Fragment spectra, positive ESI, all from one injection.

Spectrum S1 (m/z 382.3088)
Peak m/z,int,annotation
100.074,694,
109.098,755,
114.093,717,
133.101,2128,C10H13+
134.105,1030,
145.101,1510,C11H13+
147.074,671,
147.114,687,
157.096,1152,
159.105,663,
160.096,778,
173.128,1083,
187.144,1350,
223.147,694,C17H19+ loss of C9H21NO
226.171,816,
255.210,839,C19H27+ loss of C7H13NO
268.217,877,
298.215,702,C20H28NO+ loss of C6H12
300.234,8140,C20H30NO+ loss of C6H10
323.211,755,
325.210,908,
382.307,10000,C26H40NO+ (precursor)
Annotation?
Ion formula probably C26H40NO+. Estimated probability 0.60. Retention 7.6 min.
Candidates for C26H39NO [M+H]+, with the chance of each: C=C1CC23CCC4C(C)(C(=O)NC5CCCCC5)CCCC4(C)C2=CCC1C3 0.14 | other 0.86

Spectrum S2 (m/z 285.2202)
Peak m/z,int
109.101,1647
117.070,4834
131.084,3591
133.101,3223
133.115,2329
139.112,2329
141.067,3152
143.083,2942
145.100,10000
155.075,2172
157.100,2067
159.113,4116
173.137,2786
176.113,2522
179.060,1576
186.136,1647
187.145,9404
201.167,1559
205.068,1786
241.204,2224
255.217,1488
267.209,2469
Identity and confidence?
Ion formula C20H29O+; adduct and structure open. Some main peaks are unassigned, so the spectrum may be mixed. Retention 7.0 min.

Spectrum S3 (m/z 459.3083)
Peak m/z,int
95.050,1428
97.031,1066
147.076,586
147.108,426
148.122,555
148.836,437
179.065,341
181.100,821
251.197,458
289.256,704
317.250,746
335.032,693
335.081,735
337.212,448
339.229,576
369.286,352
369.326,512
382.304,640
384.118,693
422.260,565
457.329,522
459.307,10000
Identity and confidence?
Ion formula probably C28H43O5+. A better scan would help confirm this. Retention 7.5 min.

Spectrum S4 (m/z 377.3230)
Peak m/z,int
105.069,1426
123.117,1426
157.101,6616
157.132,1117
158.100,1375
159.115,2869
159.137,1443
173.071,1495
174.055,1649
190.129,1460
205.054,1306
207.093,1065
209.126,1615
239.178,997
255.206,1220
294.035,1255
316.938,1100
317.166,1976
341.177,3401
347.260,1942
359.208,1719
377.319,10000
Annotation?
Ion formula probably C28H41+. A better scan would help confirm this. Some main peaks are unassigned, so the spectrum may be mixed. Retention 7.0 min.

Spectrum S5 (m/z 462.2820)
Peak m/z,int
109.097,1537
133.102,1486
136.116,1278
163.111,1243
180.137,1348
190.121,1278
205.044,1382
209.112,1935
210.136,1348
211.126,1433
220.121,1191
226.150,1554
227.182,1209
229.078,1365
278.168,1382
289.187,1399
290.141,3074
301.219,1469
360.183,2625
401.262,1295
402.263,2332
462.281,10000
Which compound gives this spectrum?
Losses from the precursor: C2H4O2 to 402.263. Low-mass fragments fit 133.102 C10H13+. Retention 7.0 min.

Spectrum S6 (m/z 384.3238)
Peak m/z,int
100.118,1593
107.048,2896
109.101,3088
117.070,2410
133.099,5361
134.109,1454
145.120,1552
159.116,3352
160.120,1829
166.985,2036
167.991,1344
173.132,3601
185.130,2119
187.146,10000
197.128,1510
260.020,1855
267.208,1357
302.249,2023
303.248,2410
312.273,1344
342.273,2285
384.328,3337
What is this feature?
Ion formula probably C26H42NO+. A better scan would help confirm this. Some main peaks are unassigned, so the spectrum may be mixed. Retention 7.6 min.

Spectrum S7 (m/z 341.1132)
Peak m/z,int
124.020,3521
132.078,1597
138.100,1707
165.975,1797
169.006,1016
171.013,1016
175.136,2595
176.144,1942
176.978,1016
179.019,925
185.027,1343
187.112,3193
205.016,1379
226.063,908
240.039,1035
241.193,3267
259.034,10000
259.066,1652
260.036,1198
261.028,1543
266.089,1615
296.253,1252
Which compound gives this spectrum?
Ion formula probably C19H21N2S2+. A better scan would help confirm this. Retention 7.5 min.

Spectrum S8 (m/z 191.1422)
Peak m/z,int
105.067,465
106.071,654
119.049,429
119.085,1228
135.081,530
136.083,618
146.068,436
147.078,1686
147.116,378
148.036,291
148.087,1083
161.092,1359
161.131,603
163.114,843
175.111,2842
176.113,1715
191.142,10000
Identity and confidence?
Ion formula C13H19O+; adduct and structure open. Retention 6.9 min.

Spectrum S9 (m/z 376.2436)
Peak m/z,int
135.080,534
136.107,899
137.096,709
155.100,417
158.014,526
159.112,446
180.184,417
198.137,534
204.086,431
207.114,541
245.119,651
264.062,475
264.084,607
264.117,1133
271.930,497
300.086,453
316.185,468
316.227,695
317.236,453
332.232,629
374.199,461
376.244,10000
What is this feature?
Ion formula probably C20H35NNaO4+. A better scan would help confirm this. Retention 6.9 min.

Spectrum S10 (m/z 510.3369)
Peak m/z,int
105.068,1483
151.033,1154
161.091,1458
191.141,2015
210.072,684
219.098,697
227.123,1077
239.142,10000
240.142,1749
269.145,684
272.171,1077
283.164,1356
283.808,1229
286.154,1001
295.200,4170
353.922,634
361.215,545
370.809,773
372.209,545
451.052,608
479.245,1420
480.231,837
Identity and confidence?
Ion formula probably C35H44NO2+. A better scan would help confirm this. Some main peaks are unassigned, so the spectrum may be mixed. Retention 7.6 min.

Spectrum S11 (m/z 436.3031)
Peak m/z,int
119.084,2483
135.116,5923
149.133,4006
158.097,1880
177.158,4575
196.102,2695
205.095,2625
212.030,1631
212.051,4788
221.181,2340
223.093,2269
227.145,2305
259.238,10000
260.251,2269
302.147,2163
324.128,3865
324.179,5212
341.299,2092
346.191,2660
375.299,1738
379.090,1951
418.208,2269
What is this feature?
Low-mass fragments fit 158.097 C11H12N+, 149.133 C11H17+. Retention 7.5 min.

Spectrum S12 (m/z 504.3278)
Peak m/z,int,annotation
124.087,1072,
147.114,970,
162.128,1455,C11H16N+
181.123,1004,C11H17O2+
190.121,2842,
191.127,783,
208.131,1055,
217.120,826,C12H18NaO2+
218.120,1004,
236.123,3872,
238.133,987,
248.108,962,
254.142,1575,
255.139,1098,C17H19O2+
305.194,876,C15H29O6+ loss of C12H18NNa
332.181,2971,C17H27NNaO4+ loss of C10H20O2
363.253,859,
392.205,2136,C19H31NNaO6+ loss of C8H16
394.202,1021,
444.311,4016,
445.297,1191,C27H41O5+ loss of H6NNaO
504.332,10000,
Identity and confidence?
C27H47NNaO6+; most likely C27H47NO6 as [M+Na]+. No structure assigned. A better scan would help confirm this. Estimated probability 0.88. Retention 7.6 min.

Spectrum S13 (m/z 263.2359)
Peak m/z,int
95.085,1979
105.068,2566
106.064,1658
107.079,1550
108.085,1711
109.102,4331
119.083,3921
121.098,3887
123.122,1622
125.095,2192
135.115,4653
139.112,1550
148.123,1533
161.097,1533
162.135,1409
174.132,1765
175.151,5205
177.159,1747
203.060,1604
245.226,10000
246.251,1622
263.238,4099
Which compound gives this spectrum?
Ion formula C18H31O+; adduct and structure open. Some main peaks are unassigned, so the spectrum may be mixed. Retention 7.5 min.

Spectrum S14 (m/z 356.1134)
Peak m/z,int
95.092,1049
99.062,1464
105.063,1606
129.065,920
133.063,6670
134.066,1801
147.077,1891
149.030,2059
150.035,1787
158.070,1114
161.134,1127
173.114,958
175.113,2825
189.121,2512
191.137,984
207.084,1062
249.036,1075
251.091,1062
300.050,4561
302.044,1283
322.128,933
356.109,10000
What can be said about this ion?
Losses from the precursor: H2S to 322.128, C4H8 to 300.050. Retention 7.1 min.

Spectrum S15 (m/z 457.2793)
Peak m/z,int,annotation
105.068,1292,
107.085,687,C8H11+
109.097,598,
133.062,3186,
134.068,1578,
135.080,10000,C9H11O+
136.082,845,
143.086,1285,C11H11+
151.070,857,
165.006,669,
165.036,7056,C9H9OS+
167.056,1156,C6H15OS2+
179.050,2036,
181.118,734,
208.130,693,
211.058,640,
226.144,616,
227.147,663,C13H23OS+
277.160,5728,C17H25OS+ loss of C8H20O2S
278.159,1332,
295.173,6201,C17H27O2S+ loss of C8H18OS
296.180,1104,
Annotation?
C25H45O3S2+; most likely C25H44O3S2 as [M+H]+. No structure assigned. Estimated probability 0.79. Retention 6.8 min.

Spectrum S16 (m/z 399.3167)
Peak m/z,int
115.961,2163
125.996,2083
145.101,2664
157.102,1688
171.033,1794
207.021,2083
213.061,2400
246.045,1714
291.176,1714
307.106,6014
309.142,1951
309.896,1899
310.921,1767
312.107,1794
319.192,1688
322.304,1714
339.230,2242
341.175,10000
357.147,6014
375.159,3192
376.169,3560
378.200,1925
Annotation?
Low-mass fragments fit 157.102 C12H13+, 145.101 C11H13+. Retention 6.9 min.

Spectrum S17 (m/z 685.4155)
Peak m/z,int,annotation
101.057,562,
111.042,4321,
129.053,5991,
141.090,1509,C8H13O2+
147.061,785,
175.078,574,
175.109,1098,
193.122,1672,C12H17O2+
211.131,10000,C12H19O3+
212.136,1589,
221.083,625,
229.142,6392,C12H21O4+
230.147,712,
321.169,737,C18H25O5+
329.233,509,C18H33O5+
339.179,1898,C18H27O6+
357.195,702,
403.206,451,
439.269,1019,C24H39O7+
457.276,873,C24H41O8+
458.282,422,
567.319,509,C30H47O10+ loss of C6H14O2
Annotation?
Ion formula probably C36H61O12+. Estimated probability 0.77. Retention 7.3 min.
Candidates for C36H60O12 [M+H]+, with the chance of each: O=C1CCCCC(=O)OCCCCCCOC(=O)CCCCC(=O)OCCCCCCOC(=O)CCCCC(=O)OCCCCCCO1 (in silico) 0.13 | other 0.87

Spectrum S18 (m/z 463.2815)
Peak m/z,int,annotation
123.115,194,
127.002,259,C5H3O4+
131.045,224,
147.114,238,
149.094,176,
150.131,215,
167.997,289,
204.122,194,
229.192,221,
301.216,241,
305.041,176,
319.263,191,
331.215,212,
355.221,5288,C21H32NaO3+ loss of C7H8O
356.225,936,
357.181,188,
403.140,197,
419.287,191,
447.297,247,
459.512,209,
461.355,349,
463.278,10000,C28H40NaO4+ (precursor)
Identity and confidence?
C28H40NaO4+; most likely C28H40O4 as [M+Na]+. No structure assigned. Estimated probability 0.75. Retention 7.6 min.
Candidates for C28H40O4 [M+Na]+, with the chance of each: Jiangxienone, CC(C)C(C)C=CC(C)C1CCC2C(=CC(=O)OC3(C)CCC=CC3=O)C(=O)CCC21C 0.41 | other 0.59

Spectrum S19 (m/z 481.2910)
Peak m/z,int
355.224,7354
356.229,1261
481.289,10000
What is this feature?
C28H42NaO5+; most likely C28H42O5 as [M+Na]+. No structure assigned. Estimated probability 0.78. Retention 7.4 min.
Candidates for C28H42O5 [M+Na]+, with the chance of each: Chaxine B, CC(C)C(C)C=CC(C)C1CCC2C(=CC(=O)OC3(C)CCC(O)CC3=O)C(=O)CCC21C 0.30 | CC(C)C(C)C=CC(C)C1CCC2C(=CC(=O)OC3CCC(C)(O)C(=O)C3)C(=O)CCC21C 0.03 | other 0.67

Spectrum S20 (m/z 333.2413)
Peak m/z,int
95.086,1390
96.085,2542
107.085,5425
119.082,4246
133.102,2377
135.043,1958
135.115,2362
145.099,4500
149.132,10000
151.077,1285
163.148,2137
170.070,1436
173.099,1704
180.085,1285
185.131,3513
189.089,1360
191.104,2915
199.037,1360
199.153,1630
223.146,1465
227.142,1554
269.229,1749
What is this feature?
Ion formula probably C21H33O3+. Some main peaks are unassigned, so the spectrum may be mixed. Retention 7.0 min.

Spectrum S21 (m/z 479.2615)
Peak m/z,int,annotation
137.090,512,
156.053,10000,
157.064,2286,
183.079,1077,
184.088,1912,
205.030,1395,
206.031,1034,
231.023,626,
310.122,503,
317.150,1708,
318.162,6450,
319.165,2017,
321.221,479,C18H34NaOS+ loss of C7H10O2S
350.140,517,
366.134,759,
367.135,3374,C17H28NaO3S2+ loss of C8H16
368.138,493,
394.115,503,
425.141,536,
477.286,588,
477.338,1196,
479.263,4382,C25H44NaO3S2+ (precursor)
Identity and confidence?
Ion formula probably C25H44NaO3S2+. Estimated probability 0.65. Retention 6.8 min.

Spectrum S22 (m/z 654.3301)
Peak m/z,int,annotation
127.031,1248,
133.086,1120,
263.099,1056,
323.188,1569,
337.033,2352,
346.130,1584,
393.036,1232,
393.084,3552,C15H23O8P2+
416.109,1440,
504.272,1184,
504.336,1216,
525.172,2927,
526.182,1824,
527.191,1168,C25H37O8P2+ loss of C8H17N
529.267,1360,
538.836,1104,
581.240,10000,C29H43O8P2+ loss of C4H11N
581.306,1152,
582.253,2671,
592.297,1248,C31H48NO6P2+ loss of C2H6O2
637.309,1312,C33H51O8P2+ loss of NH3
638.297,1263,C32H50NO8P2+ loss of CH4
Best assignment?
Ion formula probably C33H54NO8P2+. This spectrum alone may not be enough to confirm it. Estimated probability 0.64. Retention 7.6 min.
Candidates for C33H50O8P2 [M+NH4]+, with the chance of each: CC(C)(C)c1ccc(OP2(=O)OCC3(CO2)COP(=O)(Oc2ccc(C(C)(C)C)cc2C(C)(C)C)OC3)c(C(C)(C)C)c1 0.30 | other 0.70

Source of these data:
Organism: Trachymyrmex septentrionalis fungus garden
Acquired on: maXis
Run details: extract: dichloromethane-methanol 2:1; latitude and longitude as deposited: 33.08 N, 81.77 W; material: fungus garden; method: reverse phase C18, ESI positive, maXis Q-TOF
Data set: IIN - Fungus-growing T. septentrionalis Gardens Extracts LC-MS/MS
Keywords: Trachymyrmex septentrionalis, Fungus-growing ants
